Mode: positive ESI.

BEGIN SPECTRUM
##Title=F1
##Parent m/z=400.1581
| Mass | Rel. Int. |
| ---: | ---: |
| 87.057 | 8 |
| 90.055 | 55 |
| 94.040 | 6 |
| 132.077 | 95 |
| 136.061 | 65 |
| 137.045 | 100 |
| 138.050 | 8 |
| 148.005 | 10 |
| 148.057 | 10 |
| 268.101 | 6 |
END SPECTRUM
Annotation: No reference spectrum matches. No formula scored well. Fragments with one fitting formula: 90.055 C3H8NO2+, 87.057 C3H7N2O+. Retention 0.5 min.

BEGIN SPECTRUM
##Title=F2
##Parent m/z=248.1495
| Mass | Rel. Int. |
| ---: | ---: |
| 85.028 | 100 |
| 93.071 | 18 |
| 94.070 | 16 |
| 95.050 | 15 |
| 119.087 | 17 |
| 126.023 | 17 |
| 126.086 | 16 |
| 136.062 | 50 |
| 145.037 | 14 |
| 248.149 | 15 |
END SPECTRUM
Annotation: Tentatively the lipid CAR 4:0;O (C11H21NO5, [M+H]+). This scan alone may not settle the call. Retention 0.8 min.
Annotated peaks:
85.028 = C4H5O2+
93.071 = C7H9+
95.050 = C6H7O+
136.062 = C4H10NO4+
248.149 = C11H22NO5+ (precursor)

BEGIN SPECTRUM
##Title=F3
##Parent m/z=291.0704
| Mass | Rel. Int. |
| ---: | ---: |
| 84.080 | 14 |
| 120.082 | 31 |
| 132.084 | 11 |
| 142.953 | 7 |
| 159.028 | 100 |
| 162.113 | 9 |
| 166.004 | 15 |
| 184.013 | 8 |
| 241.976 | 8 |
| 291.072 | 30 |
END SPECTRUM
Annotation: [M+Na]+ of C10H12N4O5; best candidate, uncertain: Inosine, O=c1nc[nH]c2c1ncn2C1OC(CO)C(O)C1O. Class: Purine nucleosides. This scan alone may not settle the call. Retention 0.4 min.
Annotated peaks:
84.080 = C5H10N+
120.082 = C8H10N+
159.028 = C5H4N4NaO+
291.072 = C10H12N4NaO5+ (precursor)
Structure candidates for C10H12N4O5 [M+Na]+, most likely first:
Inosine, O=c1nc[nH]c2c1ncn2C1OC(CO)C(O)C1O (69%)
Allopurinol riboside, OCC1OC(n2ncc3c(O)ncnc32)C(O)C1O (4%)
none of these (27%)

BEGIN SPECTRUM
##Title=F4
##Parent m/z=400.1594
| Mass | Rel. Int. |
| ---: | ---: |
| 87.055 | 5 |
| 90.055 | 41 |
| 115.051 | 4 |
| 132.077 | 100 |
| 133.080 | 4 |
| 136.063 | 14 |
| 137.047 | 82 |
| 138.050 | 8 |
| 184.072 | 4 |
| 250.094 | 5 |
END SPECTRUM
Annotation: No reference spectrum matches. No formula scored well. Fragments with one fitting formula: 90.055 C3H8NO2+, 87.055 C3H7N2O+. Retention 0.6 min.

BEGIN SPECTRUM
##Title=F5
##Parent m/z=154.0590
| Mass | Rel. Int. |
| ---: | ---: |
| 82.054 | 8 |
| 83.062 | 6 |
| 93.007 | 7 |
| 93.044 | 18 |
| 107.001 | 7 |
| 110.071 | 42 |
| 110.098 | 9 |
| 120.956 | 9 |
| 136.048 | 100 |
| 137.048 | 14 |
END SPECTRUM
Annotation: Tentative composition C4H9N3NaO2+. This scan alone may not settle the call. Retention 0.4 min.
Annotated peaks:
83.062 = C4H7N2+
93.007 = C2H2N2NaO+
136.048 = C4H7N3NaO+
Structure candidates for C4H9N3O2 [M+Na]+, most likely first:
Creatine, CN(CC(=O)O)C(=N)N (28%)
none of these (72%)

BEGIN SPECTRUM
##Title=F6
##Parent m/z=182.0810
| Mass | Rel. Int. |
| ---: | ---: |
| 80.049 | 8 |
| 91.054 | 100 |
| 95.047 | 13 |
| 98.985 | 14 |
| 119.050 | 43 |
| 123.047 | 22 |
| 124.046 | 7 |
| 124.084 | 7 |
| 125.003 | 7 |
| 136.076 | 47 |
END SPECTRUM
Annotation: [M+H]+ of C9H11NO3, probably Tyrosine, NC(Cc1ccc(O)cc1)C(=O)O. Class: Carboxylic acids and derivatives. This scan alone may not settle the call. Retention 0.5 min.
Annotated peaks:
80.049 = C5H6N+
91.054 = C7H7+ benzyl/tropylium
119.050 = C8H7O+
136.076 = C8H10NO+ tyrosine immonium
Structure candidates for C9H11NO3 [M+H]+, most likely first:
Tyrosine, NC(Cc1ccc(O)cc1)C(=O)O (83%)
none of these (17%)

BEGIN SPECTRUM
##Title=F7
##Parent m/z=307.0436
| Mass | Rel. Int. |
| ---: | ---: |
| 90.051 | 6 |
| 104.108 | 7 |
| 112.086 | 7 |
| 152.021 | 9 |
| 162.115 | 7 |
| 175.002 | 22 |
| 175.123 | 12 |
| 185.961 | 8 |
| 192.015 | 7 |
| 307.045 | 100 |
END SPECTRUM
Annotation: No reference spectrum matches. No formula scored well. Neutral losses: C5H8O4 to 175.002. Fragments with one fitting formula: 104.108 C5H14NO+. Possible markers: 104.108 (choline). Retention 0.3 min.

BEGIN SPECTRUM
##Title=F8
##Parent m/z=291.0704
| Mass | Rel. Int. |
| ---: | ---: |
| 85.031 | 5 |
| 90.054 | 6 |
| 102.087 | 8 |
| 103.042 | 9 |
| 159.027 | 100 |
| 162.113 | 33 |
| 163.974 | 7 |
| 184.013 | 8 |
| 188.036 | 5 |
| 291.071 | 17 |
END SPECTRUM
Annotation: [M+Na]+ of C10H12N4O5; best candidate, uncertain: Inosine, O=c1nc[nH]c2c1ncn2C1OC(CO)C(O)C1O. This scan alone may not settle the call. Retention 0.4 min.
Annotated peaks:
90.054 = C3H8NO2+
291.071 = C10H12N4NaO5+ (precursor)
Structure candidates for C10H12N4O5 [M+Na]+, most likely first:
Inosine, O=c1nc[nH]c2c1ncn2C1OC(CO)C(O)C1O (69%)
Allopurinol riboside, OCC1OC(n2ncc3c(O)ncnc32)C(O)C1O (4%)
none of these (27%)

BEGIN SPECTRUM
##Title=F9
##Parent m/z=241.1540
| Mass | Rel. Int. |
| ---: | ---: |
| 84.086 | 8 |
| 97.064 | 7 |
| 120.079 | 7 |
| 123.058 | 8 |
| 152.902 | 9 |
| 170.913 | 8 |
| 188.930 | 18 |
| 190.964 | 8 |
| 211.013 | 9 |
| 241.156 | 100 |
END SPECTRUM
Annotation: Tentative composition C12H21N2O3+. This scan alone may not settle the call. Retention 0.7 min.

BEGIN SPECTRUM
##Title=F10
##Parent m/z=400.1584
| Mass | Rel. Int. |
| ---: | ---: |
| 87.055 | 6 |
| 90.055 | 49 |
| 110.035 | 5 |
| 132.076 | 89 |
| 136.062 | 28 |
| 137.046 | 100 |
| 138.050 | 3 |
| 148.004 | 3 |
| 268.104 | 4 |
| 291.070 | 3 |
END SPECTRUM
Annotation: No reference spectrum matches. No formula scored well. Fragments with one fitting formula: 90.055 C3H8NO2+, 87.055 C3H7N2O+. Retention 0.6 min.

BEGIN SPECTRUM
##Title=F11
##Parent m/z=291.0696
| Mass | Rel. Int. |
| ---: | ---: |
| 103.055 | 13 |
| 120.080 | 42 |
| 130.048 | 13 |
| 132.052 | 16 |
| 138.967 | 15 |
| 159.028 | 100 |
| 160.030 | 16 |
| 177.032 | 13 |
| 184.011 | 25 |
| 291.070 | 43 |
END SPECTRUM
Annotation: [M+Na]+ of C10H12N4O5; best candidate, uncertain: Inosine, O=c1nc[nH]c2c1ncn2C1OC(CO)C(O)C1O. Class: Purine nucleosides. This scan alone may not settle the call. Retention 0.5 min.
Annotated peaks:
103.055 = C8H7+
120.080 = C8H10N+
132.052 = C5H7N3Na+
291.070 = C10H12N4NaO5+ (precursor)
Structure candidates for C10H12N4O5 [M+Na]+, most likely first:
Inosine, O=c1nc[nH]c2c1ncn2C1OC(CO)C(O)C1O (69%)
Allopurinol riboside, OCC1OC(n2ncc3c(O)ncnc32)C(O)C1O (4%)
none of these (27%)

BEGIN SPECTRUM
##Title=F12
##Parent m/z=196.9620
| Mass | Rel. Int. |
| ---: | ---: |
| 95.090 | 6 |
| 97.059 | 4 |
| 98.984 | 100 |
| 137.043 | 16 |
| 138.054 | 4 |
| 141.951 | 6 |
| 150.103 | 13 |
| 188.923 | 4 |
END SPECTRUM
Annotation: Reads as inorganic or metal-containing ion. This scan alone may not settle the call. Retention 0.7 min.

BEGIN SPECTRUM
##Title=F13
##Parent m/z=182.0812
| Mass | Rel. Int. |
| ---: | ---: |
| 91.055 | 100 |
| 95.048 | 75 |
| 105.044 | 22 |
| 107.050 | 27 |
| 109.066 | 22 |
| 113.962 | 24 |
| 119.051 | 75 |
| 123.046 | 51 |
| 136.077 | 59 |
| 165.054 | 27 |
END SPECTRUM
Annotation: Composition C9H12NO3+; not identified further. This scan alone may not settle the call. Retention 0.5 min.

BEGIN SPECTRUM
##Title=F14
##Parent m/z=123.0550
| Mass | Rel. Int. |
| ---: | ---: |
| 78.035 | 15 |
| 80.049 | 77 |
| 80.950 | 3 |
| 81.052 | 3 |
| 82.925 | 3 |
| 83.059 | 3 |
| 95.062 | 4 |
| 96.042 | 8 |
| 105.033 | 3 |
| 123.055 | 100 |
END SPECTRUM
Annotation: [M+H]+ of C6H6N2O, probably Nicotinamide, NC(=O)c1cccnc1. Class: Pyridines and derivatives. This scan alone may not settle the call. Retention 0.2 min.
Annotated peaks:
78.035 = C5H4N+
80.049 = C5H6N+
123.055 = C6H7N2O+ (precursor)
Structure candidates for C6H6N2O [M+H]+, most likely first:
Nicotinamide, NC(=O)c1cccnc1 (86%)
none of these (14%)

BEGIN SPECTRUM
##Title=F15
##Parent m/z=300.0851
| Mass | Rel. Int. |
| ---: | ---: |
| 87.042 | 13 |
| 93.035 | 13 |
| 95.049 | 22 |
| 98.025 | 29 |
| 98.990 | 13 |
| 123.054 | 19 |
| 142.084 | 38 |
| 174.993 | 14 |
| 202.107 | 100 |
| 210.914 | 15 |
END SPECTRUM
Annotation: C9H19NO8P+; most likely C9H18NO8P as [M+H]+. No structure assigned. Retention 0.8 min.

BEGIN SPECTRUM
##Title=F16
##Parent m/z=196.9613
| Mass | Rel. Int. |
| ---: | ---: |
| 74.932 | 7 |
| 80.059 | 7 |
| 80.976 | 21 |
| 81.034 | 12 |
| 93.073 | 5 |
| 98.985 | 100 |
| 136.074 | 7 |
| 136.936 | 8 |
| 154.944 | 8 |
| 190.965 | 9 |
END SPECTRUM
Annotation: Reads as inorganic or metal-containing ion. Retention 0.8 min.

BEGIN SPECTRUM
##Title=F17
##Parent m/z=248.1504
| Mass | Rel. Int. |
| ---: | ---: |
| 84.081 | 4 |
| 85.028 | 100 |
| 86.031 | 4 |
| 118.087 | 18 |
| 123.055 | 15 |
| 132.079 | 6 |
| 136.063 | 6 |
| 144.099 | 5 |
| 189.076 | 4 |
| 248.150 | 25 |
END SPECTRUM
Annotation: Tentatively the lipid CAR 4:0;O (C11H21NO5, [M+H]+). Retention 0.4 min.
Annotated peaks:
85.028 = C4H5O2+
118.087 = C5H12NO2+
248.150 = C11H22NO5+ (precursor)

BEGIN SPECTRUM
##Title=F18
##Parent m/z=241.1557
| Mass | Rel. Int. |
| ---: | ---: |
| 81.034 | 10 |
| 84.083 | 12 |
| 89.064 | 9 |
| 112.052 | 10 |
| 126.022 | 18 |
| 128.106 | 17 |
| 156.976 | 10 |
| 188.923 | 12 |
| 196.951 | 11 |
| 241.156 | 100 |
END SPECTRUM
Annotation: Tentative composition C12H21N2O3+. This scan alone may not settle the call. Retention 0.6 min.

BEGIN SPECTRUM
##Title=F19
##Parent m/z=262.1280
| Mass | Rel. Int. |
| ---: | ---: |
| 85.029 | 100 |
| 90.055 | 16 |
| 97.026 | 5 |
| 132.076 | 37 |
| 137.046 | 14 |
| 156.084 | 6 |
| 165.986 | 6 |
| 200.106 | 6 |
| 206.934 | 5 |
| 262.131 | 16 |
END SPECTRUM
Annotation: C11H20NO6+; most likely C11H19NO6 as [M+H]+. No structure assigned. This scan alone may not settle the call. Retention 0.5 min.
Annotated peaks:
85.029 = C4H5O2+
90.055 = C3H8NO2+
137.046 = C4H9O5+

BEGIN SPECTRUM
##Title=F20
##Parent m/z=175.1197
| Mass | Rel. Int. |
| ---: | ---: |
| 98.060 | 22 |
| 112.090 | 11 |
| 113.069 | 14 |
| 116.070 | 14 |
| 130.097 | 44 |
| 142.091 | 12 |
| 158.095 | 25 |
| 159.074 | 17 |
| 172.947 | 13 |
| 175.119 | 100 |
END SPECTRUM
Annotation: Tentatively Arginine, NC(N)=NCCCC(N)C(=O)O or a related isomer (C6H14N4O2, [M+H]+). Retention 0.4 min.

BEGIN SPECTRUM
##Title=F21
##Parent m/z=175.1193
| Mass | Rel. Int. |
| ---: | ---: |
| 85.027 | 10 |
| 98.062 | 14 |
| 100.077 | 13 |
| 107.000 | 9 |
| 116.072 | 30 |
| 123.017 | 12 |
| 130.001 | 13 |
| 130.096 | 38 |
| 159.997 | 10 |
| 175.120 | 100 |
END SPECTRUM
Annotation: Tentatively Arginine, NC(N)=NCCCC(N)C(=O)O or a related isomer (C6H14N4O2, [M+H]+). Retention 0.4 min.
Annotated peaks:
85.027 = C4H5O2+
100.077 = C5H10NO+
116.072 = C5H10NO2+
130.096 = C5H12N3O+
175.120 = C6H15N4O2+ (precursor)
Structure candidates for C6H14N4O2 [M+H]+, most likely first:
Arginine, NC(N)=NCCCC(N)C(=O)O (40%)
none of these (60%)

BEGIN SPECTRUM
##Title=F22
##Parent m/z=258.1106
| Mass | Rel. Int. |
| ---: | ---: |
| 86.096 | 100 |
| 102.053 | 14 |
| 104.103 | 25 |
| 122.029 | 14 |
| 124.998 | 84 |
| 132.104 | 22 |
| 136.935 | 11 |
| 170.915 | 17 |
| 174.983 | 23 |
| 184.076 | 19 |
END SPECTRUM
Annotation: Tentative composition C8H21NO6P+. Some main peaks are unassigned, so the spectrum may be mixed. Retention 0.6 min.

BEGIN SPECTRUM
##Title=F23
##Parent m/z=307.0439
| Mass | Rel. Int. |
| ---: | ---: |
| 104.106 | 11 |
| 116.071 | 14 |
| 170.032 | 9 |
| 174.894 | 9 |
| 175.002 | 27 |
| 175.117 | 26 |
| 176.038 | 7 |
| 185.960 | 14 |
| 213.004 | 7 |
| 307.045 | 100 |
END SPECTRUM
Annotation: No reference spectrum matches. No formula scored well. Neutral losses: C5H8O4 to 175.002. Fragments with one fitting formula: 116.071 C5H10NO2+, 104.106 C5H14NO+. Possible markers: 104.106 (choline). Retention 0.3 min.

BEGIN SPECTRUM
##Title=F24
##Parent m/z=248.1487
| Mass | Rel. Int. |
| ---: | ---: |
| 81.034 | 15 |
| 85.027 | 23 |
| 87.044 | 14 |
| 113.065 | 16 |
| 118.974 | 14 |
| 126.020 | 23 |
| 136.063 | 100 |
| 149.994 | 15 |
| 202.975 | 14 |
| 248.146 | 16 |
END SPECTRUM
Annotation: Composition C11H22NO5+; not identified further. This scan alone may not settle the call. Some main peaks are unassigned, so the spectrum may be mixed. Retention 0.7 min.

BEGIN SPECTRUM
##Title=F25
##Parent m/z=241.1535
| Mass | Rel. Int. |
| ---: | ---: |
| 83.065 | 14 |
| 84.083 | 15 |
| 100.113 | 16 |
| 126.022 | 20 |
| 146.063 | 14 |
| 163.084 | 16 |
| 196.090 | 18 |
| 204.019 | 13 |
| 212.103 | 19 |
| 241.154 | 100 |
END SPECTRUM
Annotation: Tentative composition C12H21N2O3+. This scan alone may not settle the call. Retention 0.7 min.

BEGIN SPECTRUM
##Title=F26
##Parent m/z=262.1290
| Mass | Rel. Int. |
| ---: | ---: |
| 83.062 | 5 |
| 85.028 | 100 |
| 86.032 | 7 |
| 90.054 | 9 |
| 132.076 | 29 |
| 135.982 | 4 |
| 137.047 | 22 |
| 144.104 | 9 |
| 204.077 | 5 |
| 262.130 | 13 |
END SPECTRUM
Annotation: C11H20NO6+; most likely C11H19NO6 as [M+H]+. No structure assigned. Retention 0.5 min.
Annotated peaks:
85.028 = C4H5O2+
90.054 = C3H8NO2+
262.130 = C11H20NO6+ (precursor)

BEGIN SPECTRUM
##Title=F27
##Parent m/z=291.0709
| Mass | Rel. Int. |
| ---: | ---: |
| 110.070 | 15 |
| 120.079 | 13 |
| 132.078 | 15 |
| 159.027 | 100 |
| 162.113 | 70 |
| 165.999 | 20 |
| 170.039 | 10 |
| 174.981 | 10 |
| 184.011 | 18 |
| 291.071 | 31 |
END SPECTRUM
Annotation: [M+Na]+ of C10H12N4O5; best candidate, uncertain: Inosine, O=c1nc[nH]c2c1ncn2C1OC(CO)C(O)C1O. This scan alone may not settle the call. Retention 0.4 min.
Annotated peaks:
110.070 = C5H8N3+
159.027 = C5H4N4NaO+
291.071 = C10H12N4NaO5+ (precursor)
Structure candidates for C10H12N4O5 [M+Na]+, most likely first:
Inosine, O=c1nc[nH]c2c1ncn2C1OC(CO)C(O)C1O (69%)
Allopurinol riboside, OCC1OC(n2ncc3c(O)ncnc32)C(O)C1O (4%)
none of these (27%)

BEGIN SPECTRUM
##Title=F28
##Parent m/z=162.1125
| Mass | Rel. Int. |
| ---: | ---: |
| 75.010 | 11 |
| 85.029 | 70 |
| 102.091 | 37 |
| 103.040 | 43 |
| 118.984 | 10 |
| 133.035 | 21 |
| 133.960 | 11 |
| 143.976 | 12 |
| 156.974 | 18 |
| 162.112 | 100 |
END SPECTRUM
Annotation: Composition C7H16NO3+; not identified further. Retention 0.2 min.

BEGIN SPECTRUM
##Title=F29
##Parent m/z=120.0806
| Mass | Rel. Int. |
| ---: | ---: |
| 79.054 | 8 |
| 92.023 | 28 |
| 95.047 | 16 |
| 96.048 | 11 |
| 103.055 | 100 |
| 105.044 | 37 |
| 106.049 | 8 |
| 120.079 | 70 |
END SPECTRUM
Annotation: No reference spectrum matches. No formula scored well. Neutral losses: NH3 to 103.055. Fragments with one fitting formula: 103.055 C8H7+, 79.054 C6H7+. Retention 0.6 min.

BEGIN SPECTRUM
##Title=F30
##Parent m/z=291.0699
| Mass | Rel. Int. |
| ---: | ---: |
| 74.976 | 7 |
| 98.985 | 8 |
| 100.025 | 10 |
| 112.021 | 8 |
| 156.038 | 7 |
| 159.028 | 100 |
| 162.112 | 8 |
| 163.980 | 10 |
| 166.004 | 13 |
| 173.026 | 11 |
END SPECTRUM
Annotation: [M+Na]+ of C10H12N4O5; best candidate, uncertain: Inosine, O=c1nc[nH]c2c1ncn2C1OC(CO)C(O)C1O. Class: Purine nucleosides. This scan alone may not settle the call. Retention 0.4 min.
Annotated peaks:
156.038 = C3H7N3NaO3+
Structure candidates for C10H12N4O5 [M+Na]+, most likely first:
Inosine, O=c1nc[nH]c2c1ncn2C1OC(CO)C(O)C1O (69%)
Allopurinol riboside, OCC1OC(n2ncc3c(O)ncnc32)C(O)C1O (4%)
none of these (27%)

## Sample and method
Organism: Mus musculus
MS platform: maXis
Material: heart tissue
Health: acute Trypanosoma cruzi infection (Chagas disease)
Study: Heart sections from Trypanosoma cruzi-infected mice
